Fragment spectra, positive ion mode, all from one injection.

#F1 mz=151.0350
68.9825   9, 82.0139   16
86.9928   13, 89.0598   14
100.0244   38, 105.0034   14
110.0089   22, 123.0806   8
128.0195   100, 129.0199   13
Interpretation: Reads as magnesium adduct ion (MgC5H7N2O2+). It comes off at 1.1 min.

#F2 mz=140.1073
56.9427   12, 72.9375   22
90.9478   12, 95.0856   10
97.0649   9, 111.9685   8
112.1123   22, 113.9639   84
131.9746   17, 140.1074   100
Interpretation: Ion formula C8H14NO+; adduct and structure open. Another ion of the same compound would help confirm this. Some main peaks are unassigned, so the spectrum may be mixed. It comes off at 1.1 min.

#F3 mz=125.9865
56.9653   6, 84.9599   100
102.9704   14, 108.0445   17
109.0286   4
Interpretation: Reads as calcium adduct ion (CaC3H4NO2+). It comes off at 1.2 min.

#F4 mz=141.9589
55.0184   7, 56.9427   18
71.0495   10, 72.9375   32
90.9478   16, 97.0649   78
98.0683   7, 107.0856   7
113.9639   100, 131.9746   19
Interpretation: Reads as iron adduct ion (FeC3H4NO2+). It comes off at 1.3 min.

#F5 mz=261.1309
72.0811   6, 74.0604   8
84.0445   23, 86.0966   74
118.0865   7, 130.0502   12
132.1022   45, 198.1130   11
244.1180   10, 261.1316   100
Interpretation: By mass alone: 132.1022 C6H14NO2+, 118.0865 C5H12NO2+, 86.0966 C5H12N+, 84.0445 C4H6NO+, 74.0604 C3H8NO+, 72.0811 C4H10N+. Often a marker: 86.0966 (leucine or isoleucine immonium), 84.0445 (glutamate or glutamine fragment); isomers are possible. It comes off at 1.0 min.

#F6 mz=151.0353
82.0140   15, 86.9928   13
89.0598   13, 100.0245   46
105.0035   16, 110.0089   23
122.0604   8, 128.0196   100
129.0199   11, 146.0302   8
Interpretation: Reads as magnesium adduct ion (MgC5H7N2O2+). It comes off at 1.4 min.

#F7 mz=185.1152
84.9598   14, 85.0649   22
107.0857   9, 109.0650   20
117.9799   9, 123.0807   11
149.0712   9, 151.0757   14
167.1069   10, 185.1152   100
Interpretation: By mass alone: 109.0650 C7H9O+. It comes off at 1.3 min.

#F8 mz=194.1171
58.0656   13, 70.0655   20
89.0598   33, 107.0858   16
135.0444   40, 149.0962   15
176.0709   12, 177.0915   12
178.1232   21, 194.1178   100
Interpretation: Peaks explained: 177.0915 C11H13O2+, 149.0962 C10H13O+, 135.0444 C8H7O2+, 107.0858 C8H11+, 70.0655 C4H8N+, 58.0656 C3H8N+. Best ion formula, uncertain: C11H16NO2+. Possibly formed in the source. It comes off at 1.5 min.

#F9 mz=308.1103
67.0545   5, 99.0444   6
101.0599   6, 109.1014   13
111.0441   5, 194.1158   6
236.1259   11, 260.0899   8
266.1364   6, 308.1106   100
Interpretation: Best ion formula, uncertain: C13H19NNaO6+. A better scan would help confirm this. It comes off at 1.3 min.

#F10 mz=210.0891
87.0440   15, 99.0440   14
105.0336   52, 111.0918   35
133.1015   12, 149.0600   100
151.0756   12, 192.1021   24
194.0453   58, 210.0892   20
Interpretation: Best ion formula, uncertain: C9H17KNO2+. Another ion of the same compound would help confirm this. It comes off at 1.3 min.

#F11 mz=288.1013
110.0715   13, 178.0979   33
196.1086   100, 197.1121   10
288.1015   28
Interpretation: Tentative formulas, best first: C11H18N3O4S+ 0.47. By mass alone: 110.0715 C5H8N3+. It comes off at 1.0 min.

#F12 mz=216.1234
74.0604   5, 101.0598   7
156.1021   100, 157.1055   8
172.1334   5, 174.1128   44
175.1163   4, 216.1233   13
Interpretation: Likely formula C10H17NO4 ([M+H]+, ion C10H18NO4+). It comes off at 1.3 min.

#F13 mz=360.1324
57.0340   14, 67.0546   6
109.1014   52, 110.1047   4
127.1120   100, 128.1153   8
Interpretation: Likely formula C12H22O9S ([M+NH4]+, ion C12H26NO9S+). Another ion of the same compound would help confirm this. It comes off at 1.1 min.

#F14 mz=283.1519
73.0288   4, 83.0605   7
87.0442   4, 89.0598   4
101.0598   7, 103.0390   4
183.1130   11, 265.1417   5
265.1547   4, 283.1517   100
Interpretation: Tentative formulas, best first: C11H19N6O3+ 0.82. If right, neutral C11H18N6O3, [M+H]+. Mass differences fit H2O to 265.1417. By mass alone: 103.0390 C4H7O3+, 101.0598 C5H9O2+, 89.0598 C4H9O2+, 87.0442 C4H7O2+, 83.0605 C4H7N2+, 73.0288 C3H5O2+. Often a marker: 89.0598 (polyethylene glycol unit); isomers are possible. It comes off at 1.4 min.

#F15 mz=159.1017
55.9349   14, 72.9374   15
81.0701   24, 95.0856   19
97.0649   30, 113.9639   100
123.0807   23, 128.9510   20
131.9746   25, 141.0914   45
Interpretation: Likely formula C8H14O3 ([M+H]+, ion C8H15O3+). Some main peaks are unassigned, so the spectrum may be mixed. It comes off at 1.5 min.

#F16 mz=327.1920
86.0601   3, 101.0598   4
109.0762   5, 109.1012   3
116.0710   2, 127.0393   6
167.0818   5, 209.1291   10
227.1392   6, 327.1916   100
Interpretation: Likely formula C16H26N2O5 ([M+H]+, ion C16H27N2O5+). A better scan would help confirm this. It comes off at 1.1 min.
Structure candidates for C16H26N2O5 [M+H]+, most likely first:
- CCN(CC)C1C2OCC(O2)C(NCc2ccc(CO)o2)C1O, p=0.17
- something else, p=0.83

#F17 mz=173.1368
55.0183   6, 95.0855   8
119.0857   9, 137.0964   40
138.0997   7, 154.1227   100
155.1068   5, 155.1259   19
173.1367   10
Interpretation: Likely gabapentin, NCC1(CC(=O)O)CCCCC1 (C9H17NO2, [M+H]+). Class: Carboxylic acids and derivatives. The selected precursor is its M+1 isotope peak. It comes off at 1.2 min.

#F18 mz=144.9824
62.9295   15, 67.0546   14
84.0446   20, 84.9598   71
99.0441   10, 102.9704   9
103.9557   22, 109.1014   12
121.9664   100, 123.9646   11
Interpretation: Reads as inorganic or metal-containing ion. A better scan would help confirm this. It comes off at 1.4 min.

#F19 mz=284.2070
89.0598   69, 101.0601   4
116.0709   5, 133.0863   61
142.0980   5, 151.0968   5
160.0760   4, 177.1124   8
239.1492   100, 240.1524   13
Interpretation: Fragments: 239.1492 C10H23O6+, 89.0598 C4H9O2+. [M+NH4]+ of C12H26O6; best candidate, uncertain: 3,6,9,12,15-Pentaoxaheptadecan-1-ol, CCOCCOCCOCCOCCOCCO. Class: Organooxygen compounds. It comes off at 1.0 min.
Structure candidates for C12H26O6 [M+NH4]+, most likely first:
- 3,6,9,12,15-Pentaoxaheptadecan-1-ol, CCOCCOCCOCCOCCOCCO, p=0.53
- something else, p=0.47

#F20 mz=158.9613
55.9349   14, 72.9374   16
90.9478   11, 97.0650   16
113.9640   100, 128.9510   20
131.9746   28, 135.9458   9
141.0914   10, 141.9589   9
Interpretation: Reads as inorganic or metal-containing ion. It comes off at 1.4 min.

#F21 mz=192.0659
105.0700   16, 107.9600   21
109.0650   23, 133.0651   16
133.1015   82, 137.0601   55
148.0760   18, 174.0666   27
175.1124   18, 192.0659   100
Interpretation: Fragment formulas: 148.0760 C9H10NO+, 137.0601 C8H9O2+, 133.0651 C9H9O+, 109.0650 C7H9O+. Best ion formula, uncertain: C10H10NO3+. Possibly formed in the source. It comes off at 1.1 min.

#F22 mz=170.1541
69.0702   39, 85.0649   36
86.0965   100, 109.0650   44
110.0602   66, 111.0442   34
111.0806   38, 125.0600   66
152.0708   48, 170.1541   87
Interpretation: Likely formula C10H19NO ([M+H]+, ion C10H20NO+). It comes off at 1.1 min.

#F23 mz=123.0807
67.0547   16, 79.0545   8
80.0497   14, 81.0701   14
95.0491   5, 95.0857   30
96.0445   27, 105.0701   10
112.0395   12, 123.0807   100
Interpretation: Ion formula C8H11O+; adduct and structure open. It comes off at 1.5 min.

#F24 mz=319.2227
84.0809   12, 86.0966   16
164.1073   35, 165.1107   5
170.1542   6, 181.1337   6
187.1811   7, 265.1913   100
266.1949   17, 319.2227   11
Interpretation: Tentative formulas, best first: C15H31N2O5+ 0.53. If right, neutral C15H30N2O5, [M+H]+. Mass differences fit 3 H2O to 265.1913. By mass alone: 170.1542 C10H20NO+, 86.0966 C5H12N+, 84.0809 C5H10N+. Often a marker: 86.0966 (leucine or isoleucine immonium); isomers are possible. It comes off at 1.3 min.

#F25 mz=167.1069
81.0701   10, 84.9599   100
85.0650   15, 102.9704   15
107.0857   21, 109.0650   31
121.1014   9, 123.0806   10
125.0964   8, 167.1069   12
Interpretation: Fragment formulas: 123.0806 C8H11O+, 109.0650 C7H9O+, 107.0857 C8H11+, 85.0650 C5H9O+. Likely formula C10H14O2 ([M+H]+, ion C10H15O2+). Some main peaks are unassigned, so the spectrum may be mixed. It comes off at 1.5 min.

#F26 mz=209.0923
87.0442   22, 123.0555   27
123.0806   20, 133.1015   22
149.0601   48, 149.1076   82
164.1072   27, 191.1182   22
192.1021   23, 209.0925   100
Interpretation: [M+H]+ of C10H12N2O3; best candidate, uncertain: Allobarbital, C=CCC1(CC=C)C(=O)NC(=O)NC1=O. It comes off at 1.1 min.
Structure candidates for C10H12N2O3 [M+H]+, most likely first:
- Allobarbital, C=CCC1(CC=C)C(=O)NC(=O)NC1=O, p=0.57
- something else, p=0.43

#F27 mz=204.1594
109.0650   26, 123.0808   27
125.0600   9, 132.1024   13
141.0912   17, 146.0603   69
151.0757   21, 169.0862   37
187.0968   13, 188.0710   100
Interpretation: Ion formula C10H22NO3+; adduct and structure open. Another ion of the same compound would help confirm this. Some main peaks are unassigned, so the spectrum may be mixed. It comes off at 1.2 min.

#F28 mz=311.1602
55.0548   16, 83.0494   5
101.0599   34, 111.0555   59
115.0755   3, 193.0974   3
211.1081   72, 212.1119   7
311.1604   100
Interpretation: Ion formula C15H23N2O5+; adduct and structure open. Class: Carboxylic acids and derivatives. A better scan would help confirm this. It comes off at 1.1 min.

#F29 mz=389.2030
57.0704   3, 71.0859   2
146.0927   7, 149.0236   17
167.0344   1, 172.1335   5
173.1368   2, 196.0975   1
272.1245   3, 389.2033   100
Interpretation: Likely formula C16H28N4O7 ([M+H]+, ion C16H29N4O7+). A better scan would help confirm this. It comes off at 1.3 min.

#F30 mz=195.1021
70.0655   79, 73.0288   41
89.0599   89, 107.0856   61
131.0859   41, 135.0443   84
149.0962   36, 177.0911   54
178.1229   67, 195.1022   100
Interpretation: Mass differences fit H2O to 177.0911, CH2O2 to 149.0962, CH2O2 + H2O to 131.0859. By mass alone: 149.0962 C10H13O+, 131.0859 C10H11+, 107.0856 C8H11+, 89.0599 C4H9O2+, 73.0288 C3H5O2+, 70.0655 C4H8N+. Often a marker: 89.0599 (polyethylene glycol unit), 70.0655 (proline immonium); isomers are possible. It comes off at 1.5 min.

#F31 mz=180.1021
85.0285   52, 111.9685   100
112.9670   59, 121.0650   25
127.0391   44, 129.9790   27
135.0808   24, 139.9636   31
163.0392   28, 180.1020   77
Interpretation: Mass differences fit CH3NO to 135.0808. By mass alone: 135.0808 C9H11O+, 121.0650 C8H9O+, 85.0285 C4H5O2+. It comes off at 1.1 min.

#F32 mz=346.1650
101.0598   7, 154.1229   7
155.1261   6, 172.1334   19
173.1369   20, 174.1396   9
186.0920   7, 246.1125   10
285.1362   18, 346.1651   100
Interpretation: Best ion formula, uncertain: C19H24NO5+. A better scan would help confirm this. It comes off at 1.1 min.

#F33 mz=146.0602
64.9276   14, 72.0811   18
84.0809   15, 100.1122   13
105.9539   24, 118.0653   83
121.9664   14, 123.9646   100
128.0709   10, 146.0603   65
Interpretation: Best ion formula, uncertain: C9H8NO+. Possibly formed in the source. Some main peaks are unassigned, so the spectrum may be mixed. It comes off at 1.1 min.

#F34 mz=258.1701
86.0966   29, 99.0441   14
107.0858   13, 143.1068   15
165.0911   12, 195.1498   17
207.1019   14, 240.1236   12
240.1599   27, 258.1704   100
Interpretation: Best ion formula, uncertain: C13H24NO4+. It comes off at 1.5 min.

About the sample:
Source: Homo sapiens
Mass spectrometer: Q Exactive
Study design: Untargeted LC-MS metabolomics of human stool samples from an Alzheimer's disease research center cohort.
Material: stool
Data set: U19 Stanford ADRC Samples
Repository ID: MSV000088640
